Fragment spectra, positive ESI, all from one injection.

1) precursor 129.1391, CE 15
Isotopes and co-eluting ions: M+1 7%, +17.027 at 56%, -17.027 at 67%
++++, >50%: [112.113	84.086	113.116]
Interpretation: Likely formula C7H16N2 ([M+H]+, ion C7H17N2+). Much of the strong signal is not assigned to this ion. tR 548 s.

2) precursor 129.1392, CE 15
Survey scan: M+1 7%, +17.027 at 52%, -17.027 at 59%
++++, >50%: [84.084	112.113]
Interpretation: Likely formula C7H16N2 ([M+H]+, ion C7H17N2+). Much of the strong signal is not assigned to this ion. tR 537 s.

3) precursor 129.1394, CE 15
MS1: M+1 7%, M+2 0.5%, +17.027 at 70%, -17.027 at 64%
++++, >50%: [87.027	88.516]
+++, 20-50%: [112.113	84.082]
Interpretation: Tentative composition C7H17N2+. Much of the strong signal is not assigned to this ion. tR 551 s.

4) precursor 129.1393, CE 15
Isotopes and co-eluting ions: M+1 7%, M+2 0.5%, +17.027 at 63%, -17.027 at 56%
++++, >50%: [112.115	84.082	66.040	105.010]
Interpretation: Tentative composition C7H17N2+. tR 561 s.

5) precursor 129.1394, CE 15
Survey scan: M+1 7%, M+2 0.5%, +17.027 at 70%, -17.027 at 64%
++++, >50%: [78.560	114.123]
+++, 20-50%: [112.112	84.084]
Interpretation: Composition C7H17N2+; not identified further. Much of the strong signal is not assigned to this ion. tR 552 s.

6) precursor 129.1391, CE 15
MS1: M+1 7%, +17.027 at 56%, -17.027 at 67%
++++, >50%: [112.113 [C7H14N+ (NH3 lost)]	85.087]
Interpretation: Tentative composition C7H17N2+. (p = 0.55). tR 547 s.

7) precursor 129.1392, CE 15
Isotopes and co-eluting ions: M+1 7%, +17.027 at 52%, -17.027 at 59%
++++, >50%: [112.113 [C7H14N+ (NH3 lost)]	84.084]
Interpretation: Likely formula C7H16N2 ([M+H]+, ion C7H17N2+). (p = 0.97). tR 536 s.

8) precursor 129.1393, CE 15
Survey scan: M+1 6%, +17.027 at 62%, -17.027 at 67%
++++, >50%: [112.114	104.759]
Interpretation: Composition C7H17N2+; not identified further. This scan alone may not settle the call. tR 549 s.

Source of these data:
Acquired on: Waters SYNAPT G2-S
